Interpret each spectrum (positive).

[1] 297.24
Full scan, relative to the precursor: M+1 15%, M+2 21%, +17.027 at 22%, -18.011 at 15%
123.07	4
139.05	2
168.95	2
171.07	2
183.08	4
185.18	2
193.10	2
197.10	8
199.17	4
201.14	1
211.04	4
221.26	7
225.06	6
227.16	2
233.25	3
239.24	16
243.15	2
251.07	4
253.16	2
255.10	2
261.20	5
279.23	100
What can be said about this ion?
Ion formula probably C18H33O3+. Eluted at 5324 s. Collision energy 35.

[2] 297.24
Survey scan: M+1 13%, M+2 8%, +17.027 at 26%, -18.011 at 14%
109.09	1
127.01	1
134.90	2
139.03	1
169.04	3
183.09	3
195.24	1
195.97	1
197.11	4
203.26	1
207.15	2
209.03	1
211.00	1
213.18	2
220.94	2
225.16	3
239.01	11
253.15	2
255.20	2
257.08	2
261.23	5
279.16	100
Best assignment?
Ion formula probably C18H33O3+. This scan alone may not settle the call. Eluted at 5091 s. Collision energy 35.

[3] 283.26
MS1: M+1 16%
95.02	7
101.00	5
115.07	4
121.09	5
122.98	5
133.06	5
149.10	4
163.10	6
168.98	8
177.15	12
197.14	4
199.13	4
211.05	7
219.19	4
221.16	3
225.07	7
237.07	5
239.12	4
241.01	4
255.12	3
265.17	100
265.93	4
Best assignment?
Ion formula probably C18H35O2+. This scan alone may not settle the call. Eluted at 5086 s. Collision energy 35.

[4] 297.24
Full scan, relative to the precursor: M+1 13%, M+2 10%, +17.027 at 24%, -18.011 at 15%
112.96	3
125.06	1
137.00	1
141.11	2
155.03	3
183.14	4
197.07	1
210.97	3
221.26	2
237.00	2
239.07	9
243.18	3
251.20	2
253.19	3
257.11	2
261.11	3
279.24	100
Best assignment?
Ion formula probably C18H33O3+. This scan alone may not settle the call. Eluted at 5015 s. Collision energy 35.

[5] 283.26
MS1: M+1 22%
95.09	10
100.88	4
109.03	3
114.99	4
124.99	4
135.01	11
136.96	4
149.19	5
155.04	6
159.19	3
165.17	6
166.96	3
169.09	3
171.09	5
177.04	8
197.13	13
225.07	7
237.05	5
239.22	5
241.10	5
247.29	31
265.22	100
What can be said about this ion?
Ion formula probably C18H35O2+. This scan alone may not settle the call. Eluted at 5110 s. Collision energy 35.

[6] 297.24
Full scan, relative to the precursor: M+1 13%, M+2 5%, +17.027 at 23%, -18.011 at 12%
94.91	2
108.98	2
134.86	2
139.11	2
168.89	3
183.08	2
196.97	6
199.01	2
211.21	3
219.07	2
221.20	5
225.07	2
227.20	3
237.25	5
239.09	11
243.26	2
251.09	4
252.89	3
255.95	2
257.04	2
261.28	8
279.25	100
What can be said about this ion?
Ion formula probably C18H33O3+. This scan alone may not settle the call. Eluted at 5065 s. Collision energy 35.

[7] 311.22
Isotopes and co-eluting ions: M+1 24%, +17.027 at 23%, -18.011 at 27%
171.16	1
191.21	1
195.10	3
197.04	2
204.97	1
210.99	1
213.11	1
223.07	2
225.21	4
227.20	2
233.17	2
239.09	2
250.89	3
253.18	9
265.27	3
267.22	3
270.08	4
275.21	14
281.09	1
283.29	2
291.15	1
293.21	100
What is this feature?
Ion formula probably C18H31O4+. Eluted at 5008 s. Collision energy 35.

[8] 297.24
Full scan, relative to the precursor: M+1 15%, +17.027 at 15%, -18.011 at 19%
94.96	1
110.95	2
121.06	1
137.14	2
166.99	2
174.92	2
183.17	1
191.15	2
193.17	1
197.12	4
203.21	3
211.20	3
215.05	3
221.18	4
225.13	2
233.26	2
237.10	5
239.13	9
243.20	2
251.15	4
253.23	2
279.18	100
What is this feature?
Ion formula probably C18H33O3+. This scan alone may not settle the call. Eluted at 5067 s. Collision energy 35.

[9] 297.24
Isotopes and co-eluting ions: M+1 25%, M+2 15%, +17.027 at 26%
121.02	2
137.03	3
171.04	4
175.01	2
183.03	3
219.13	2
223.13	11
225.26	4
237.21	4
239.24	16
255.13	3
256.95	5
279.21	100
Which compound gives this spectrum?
Ion formula probably C18H33O3+. This scan alone may not settle the call. Eluted at 5014 s. Collision energy 35.

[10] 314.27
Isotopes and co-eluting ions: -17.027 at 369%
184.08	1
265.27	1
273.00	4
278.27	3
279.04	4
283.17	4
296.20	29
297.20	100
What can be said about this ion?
Ion formula probably C18H36NO3+. Another ion of the same compound would help confirm this. Eluted at 5256 s. Collision energy 35.

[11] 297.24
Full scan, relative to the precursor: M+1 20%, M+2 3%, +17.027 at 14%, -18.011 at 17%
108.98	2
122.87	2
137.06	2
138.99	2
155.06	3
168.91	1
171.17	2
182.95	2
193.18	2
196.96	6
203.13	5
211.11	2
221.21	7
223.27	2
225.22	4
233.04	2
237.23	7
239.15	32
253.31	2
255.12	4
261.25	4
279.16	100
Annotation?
Ion formula C18H33O3+; adduct and structure open. This scan alone may not settle the call. Eluted at 5424 s. Collision energy 35.

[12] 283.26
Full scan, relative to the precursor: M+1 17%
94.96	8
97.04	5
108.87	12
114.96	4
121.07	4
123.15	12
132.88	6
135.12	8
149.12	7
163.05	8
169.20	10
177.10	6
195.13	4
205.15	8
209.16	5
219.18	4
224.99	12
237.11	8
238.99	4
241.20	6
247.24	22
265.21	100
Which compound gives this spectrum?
Ion formula probably C18H35O2+. This scan alone may not settle the call. Eluted at 5108 s. Collision energy 35.

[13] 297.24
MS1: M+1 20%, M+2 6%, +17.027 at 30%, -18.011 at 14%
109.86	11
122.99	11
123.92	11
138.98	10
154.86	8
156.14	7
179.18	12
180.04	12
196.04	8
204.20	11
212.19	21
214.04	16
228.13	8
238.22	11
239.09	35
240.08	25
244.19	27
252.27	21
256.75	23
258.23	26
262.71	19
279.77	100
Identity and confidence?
Ion formula probably C18H33O3+. This scan alone may not settle the call. Eluted at 5267 s. Collision energy 35.

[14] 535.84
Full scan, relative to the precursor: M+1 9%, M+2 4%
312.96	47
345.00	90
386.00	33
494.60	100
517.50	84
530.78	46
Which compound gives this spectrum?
Reads as inorganic or metal-containing ion. Eluted at 5214 s. Collision energy 35.

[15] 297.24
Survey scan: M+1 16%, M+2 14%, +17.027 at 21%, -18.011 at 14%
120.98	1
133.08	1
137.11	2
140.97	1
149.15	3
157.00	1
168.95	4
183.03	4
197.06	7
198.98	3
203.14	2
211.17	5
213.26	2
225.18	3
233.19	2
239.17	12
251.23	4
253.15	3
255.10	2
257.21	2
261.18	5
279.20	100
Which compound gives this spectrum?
Ion formula probably C18H33O3+. This scan alone may not settle the call. Eluted at 5093 s. Collision energy 35.

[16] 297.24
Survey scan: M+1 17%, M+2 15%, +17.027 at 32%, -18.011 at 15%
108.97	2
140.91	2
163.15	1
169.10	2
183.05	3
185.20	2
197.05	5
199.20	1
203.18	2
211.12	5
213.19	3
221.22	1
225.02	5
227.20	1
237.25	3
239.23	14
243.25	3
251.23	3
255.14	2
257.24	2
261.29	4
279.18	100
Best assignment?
Ion formula probably C18H33O3+. This scan alone may not settle the call. Eluted at 5270 s. Collision energy 35.

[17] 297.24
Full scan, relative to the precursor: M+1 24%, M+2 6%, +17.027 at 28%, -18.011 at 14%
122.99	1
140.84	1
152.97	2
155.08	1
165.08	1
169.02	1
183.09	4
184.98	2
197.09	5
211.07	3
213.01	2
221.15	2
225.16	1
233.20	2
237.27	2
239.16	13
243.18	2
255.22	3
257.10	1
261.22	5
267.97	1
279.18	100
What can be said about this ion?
Ion formula probably C18H33O3+. This scan alone may not settle the call. Eluted at 5268 s. Collision energy 35.

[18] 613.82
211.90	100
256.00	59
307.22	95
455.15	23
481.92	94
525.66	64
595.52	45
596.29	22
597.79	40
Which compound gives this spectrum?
Reads as inorganic or metal-containing ion. The spectrum may be mixed. Eluted at 5042 s. Collision energy 35.

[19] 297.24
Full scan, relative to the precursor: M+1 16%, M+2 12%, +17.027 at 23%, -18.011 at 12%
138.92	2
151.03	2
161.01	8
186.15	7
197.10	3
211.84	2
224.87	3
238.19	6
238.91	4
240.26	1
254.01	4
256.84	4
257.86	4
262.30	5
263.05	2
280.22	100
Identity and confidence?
Ion formula probably C18H33O3+. This scan alone may not settle the call. Eluted at 5265 s. Collision energy 35.

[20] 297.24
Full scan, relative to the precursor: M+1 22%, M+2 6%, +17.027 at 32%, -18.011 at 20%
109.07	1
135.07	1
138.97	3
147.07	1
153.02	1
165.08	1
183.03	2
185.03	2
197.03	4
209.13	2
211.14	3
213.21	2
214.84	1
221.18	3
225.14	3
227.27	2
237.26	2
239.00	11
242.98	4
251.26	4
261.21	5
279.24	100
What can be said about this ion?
Ion formula probably C18H33O3+. This scan alone may not settle the call. Eluted at 5245 s. Collision energy 35.

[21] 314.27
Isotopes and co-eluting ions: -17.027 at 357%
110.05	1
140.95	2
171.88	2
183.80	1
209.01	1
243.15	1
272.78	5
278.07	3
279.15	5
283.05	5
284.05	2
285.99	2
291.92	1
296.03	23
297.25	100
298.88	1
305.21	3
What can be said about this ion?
Ion formula probably C18H36NO3+. Another ion of the same compound would help confirm this. Eluted at 5258 s. Collision energy 35.

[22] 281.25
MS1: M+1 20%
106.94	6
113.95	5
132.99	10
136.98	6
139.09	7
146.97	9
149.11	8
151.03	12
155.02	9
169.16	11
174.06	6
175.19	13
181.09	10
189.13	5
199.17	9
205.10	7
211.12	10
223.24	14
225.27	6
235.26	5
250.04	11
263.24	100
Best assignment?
Ion formula probably C18H33O2+. The call may need more than this one scan. Eluted at 5233 s. Collision energy 35.

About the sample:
Acquired on: LTQ-FT (Thermo Fisher Scientific)
Sample: blank or medium control
Dataset: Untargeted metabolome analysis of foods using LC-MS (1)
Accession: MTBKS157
